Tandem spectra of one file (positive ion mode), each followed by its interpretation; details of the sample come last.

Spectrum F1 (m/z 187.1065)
58.0671	999	C3H8N+
59.0748	471
60.0847	25
128.0735	22
187.1082	557	C8H15N2O3+ precursor
-> Ion C8H15N2O3+, likely [M]+ of C8H15N2O3; structure open. Retention 5.7 min.
Candidates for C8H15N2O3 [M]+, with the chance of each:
  C[N+](C)(C)N1C(=O)CCC1C(=O)O (in silico): 16%
  C[N+](C)(C)C1CC(C(=O)O)NC1=O (in silico): 3%
  not listed: 81%

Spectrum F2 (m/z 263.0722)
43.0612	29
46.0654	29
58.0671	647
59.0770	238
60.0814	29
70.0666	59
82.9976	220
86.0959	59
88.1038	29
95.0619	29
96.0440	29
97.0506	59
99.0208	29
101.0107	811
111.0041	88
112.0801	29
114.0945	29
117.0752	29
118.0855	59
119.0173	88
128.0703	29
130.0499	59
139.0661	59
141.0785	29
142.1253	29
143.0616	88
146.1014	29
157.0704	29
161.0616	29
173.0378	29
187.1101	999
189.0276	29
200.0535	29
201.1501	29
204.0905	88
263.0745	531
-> By mass alone: 97.0506 C3H5N4+, 70.0666 C4H8N+, 58.0671 C3H8N+. Retention 5.7 min.

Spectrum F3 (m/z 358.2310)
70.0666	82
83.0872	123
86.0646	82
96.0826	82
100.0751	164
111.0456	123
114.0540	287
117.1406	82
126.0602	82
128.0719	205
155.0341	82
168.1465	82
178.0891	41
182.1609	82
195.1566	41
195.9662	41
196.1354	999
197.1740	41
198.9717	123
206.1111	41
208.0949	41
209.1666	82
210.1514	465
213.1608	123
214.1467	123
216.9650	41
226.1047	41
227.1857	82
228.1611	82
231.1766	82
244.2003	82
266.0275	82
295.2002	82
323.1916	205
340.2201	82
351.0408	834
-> By mass alone: 117.1406 C6H17N2+, 96.0826 C6H10N+, 83.0872 C6H11+, 70.0666 C4H8N+. Retention 5.7 min.

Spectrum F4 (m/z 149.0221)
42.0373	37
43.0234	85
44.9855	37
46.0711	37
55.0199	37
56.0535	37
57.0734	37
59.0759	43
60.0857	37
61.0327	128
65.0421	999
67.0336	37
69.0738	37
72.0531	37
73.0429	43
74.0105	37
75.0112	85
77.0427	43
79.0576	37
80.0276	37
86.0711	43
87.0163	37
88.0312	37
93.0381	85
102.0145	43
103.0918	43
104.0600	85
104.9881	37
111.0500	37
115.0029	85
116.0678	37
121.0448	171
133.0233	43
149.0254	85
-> Tentative composition C8H5O3+. Some main peaks are unassigned, so the spectrum may be mixed. Retention 5.7 min.

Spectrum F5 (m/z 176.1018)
41.0410	66
43.0317	66
55.0575	52
60.0585	221
68.0510	26
69.0353	39
70.0666	418	C4H8N+
71.0510	999	C4H7O+
84.0816	26
86.0633	26
88.0826	26
98.0610	26
99.0473	39
102.0542	26
112.0905	39
114.0555	52	C5H8NO2+ (CH6N2O lost)
116.0738	52
117.0585	26
118.0900	52
130.1027	349
141.0134	26
-> [M+H]+ of C6H13N3O3; best candidate, uncertain: 5-Guanidino-2-hydroxypentanoic acid, N=C(N)NCCCC(O)C(=O)O. Retention 5.7 min.
Candidates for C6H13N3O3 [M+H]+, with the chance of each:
  5-Guanidino-2-hydroxypentanoic acid, N=C(N)NCCCC(O)C(=O)O: 59%
  not listed: 41%

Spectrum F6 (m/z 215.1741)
41.0419	28
43.0575	236
57.0734	39
58.0693	38
60.0825	21
70.0666	146	C4H8N+
71.0878	533
82.0656	79	C5H8N+
83.0488	61	C5H7O+
88.1130	103	C5H14N+
98.0624	21
100.0765	222	C5H10NO+
110.0630	46
111.0456	104	C6H7O2+
112.0771	32
114.0945	124
128.0750	82
152.1431	47	C10H18N+ (CH5NO2 lost)
156.1365	41
170.1550	999	C10H20NO+ (CH3NO lost)
198.1498	46	C11H20NO2+ (NH3 lost)
-> Tentatively N'-pentylhexanediamide, CCCCCNC(=O)CCCCC(N)=O or a related isomer (C11H22N2O2, [M+H]+). Retention 5.7 min.
Candidates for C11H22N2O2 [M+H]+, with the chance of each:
  N'-pentylhexanediamide, CCCCCNC(=O)CCCCC(N)=O: 44%
  not listed: 56%

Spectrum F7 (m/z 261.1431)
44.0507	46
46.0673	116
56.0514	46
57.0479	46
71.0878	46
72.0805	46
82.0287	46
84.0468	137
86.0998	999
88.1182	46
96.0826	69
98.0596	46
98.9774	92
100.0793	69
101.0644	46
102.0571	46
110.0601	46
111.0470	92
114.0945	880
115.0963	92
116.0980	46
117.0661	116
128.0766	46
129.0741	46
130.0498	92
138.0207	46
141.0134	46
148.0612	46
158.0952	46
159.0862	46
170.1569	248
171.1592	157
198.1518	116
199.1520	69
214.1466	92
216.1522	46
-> Tentative composition C11H21N2O5+. This spectrum alone may not be enough to confirm it. Some main peaks are unassigned, so the spectrum may be mixed. Retention 5.7 min.

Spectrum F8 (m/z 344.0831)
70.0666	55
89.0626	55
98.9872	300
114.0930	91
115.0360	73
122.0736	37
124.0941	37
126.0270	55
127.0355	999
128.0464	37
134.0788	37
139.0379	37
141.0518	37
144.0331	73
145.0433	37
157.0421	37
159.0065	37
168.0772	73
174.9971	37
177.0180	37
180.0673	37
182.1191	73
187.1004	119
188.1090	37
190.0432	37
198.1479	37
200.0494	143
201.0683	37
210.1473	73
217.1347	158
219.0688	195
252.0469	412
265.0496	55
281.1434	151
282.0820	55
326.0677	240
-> Formula candidates: C14H13F3N3O4+ (score 0.09, explains 72%). By mass alone: 70.0666 C4H8N+. Retention 5.7 min.

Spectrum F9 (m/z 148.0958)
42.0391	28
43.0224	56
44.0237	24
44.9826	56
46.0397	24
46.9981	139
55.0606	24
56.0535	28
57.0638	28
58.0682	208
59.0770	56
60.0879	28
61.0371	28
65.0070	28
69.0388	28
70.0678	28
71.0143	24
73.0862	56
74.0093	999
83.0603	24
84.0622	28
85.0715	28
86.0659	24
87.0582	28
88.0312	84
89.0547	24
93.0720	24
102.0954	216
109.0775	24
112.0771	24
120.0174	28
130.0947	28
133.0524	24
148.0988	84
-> Tentative composition C6H14NO3+. Some main peaks are unassigned, so the spectrum may be mixed. Retention 5.7 min.

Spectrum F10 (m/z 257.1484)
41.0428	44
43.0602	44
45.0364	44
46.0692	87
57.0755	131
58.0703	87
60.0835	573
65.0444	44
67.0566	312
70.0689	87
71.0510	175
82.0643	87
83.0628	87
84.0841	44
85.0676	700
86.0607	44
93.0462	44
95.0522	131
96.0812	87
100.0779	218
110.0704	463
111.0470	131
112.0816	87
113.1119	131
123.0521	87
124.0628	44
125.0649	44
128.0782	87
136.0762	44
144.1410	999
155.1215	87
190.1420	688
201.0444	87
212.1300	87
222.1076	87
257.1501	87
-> By mass alone: 144.1410 C8H18NO+, 100.0779 C5H10NO+, 71.0510 C4H7O+. Retention 5.7 min.

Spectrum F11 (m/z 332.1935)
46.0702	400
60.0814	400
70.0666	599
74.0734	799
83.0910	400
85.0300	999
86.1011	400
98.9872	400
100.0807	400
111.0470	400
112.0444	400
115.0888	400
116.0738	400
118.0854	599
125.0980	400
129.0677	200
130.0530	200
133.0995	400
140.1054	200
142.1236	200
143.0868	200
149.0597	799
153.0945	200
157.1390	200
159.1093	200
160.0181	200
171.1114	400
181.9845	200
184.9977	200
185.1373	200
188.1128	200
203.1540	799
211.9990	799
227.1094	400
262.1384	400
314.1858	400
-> Precursor loses H2O to 314.1858, C5H7NO3 to 203.1540. By mass alone: 115.0888 C5H11N2O+, 85.0300 C4H5O2+, 74.0734 C2H8N3+, 70.0666 C4H8N+, 60.0814 C3H10N+. Retention 5.7 min.

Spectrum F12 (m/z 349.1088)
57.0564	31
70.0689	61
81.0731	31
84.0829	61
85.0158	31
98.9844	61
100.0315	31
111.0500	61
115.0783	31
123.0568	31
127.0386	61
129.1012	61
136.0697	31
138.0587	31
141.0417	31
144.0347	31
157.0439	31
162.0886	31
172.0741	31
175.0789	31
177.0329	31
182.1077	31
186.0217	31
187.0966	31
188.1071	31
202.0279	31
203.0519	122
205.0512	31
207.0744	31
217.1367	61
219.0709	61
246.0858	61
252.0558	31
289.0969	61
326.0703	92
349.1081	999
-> Precursor loses C6H10O4 to 203.0519. By mass alone: 84.0829 C5H10N+. Retention 5.7 min.

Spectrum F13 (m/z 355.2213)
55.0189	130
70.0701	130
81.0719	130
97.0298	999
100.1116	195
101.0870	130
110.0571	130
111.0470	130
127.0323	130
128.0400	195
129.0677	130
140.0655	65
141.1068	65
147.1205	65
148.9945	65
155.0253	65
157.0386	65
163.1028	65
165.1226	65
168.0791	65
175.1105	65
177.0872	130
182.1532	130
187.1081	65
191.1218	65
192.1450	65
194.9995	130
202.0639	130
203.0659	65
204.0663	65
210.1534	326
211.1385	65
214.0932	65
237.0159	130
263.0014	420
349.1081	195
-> Ion formula C18H31N2O5+; adduct and structure open. Another ion of the same compound would help confirm this. Retention 5.7 min.

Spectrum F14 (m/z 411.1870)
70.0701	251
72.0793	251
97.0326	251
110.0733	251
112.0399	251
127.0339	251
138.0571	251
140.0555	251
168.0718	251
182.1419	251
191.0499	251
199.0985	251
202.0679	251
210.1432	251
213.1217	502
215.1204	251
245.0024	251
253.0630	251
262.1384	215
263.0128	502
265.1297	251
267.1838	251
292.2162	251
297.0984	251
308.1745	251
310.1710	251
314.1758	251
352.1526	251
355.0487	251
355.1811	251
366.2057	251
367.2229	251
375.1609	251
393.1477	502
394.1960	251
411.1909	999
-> Ion formula C18H32KN2O6+; adduct and structure open. Another ion of the same compound would help confirm this. Retention 5.7 min.

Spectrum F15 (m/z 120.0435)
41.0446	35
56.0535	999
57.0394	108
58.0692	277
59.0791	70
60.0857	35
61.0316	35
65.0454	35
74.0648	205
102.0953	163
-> Tentative composition C7H6NO+. May be an in-source fragment. Some main peaks are unassigned, so the spectrum may be mixed. Retention 5.7 min.

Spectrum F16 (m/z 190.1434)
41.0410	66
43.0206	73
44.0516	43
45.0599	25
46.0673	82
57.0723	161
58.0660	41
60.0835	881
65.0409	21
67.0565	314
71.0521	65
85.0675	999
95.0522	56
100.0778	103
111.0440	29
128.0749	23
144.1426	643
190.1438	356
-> Ion C9H20NO3+, likely [M+H]+ of C9H19NO3; structure open. Some main peaks are unassigned, so the spectrum may be mixed. Retention 5.7 min.

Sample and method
Source: Haliotis discus hannai
Acquired on: ABI Sciex 5600 TripleTOF
This injection: method: positive ion mode, HILIC; treatment: 31 °C acute heat for 3 hours; acclimation: 30 °C for 62 days; material: hepatopancreas; heat exposure: group H exposure to 31°C for 3hours; chromatography: HILIC; Acquity UPLC BEH Amide (100 x 2.1mm, 1.7µm)
Data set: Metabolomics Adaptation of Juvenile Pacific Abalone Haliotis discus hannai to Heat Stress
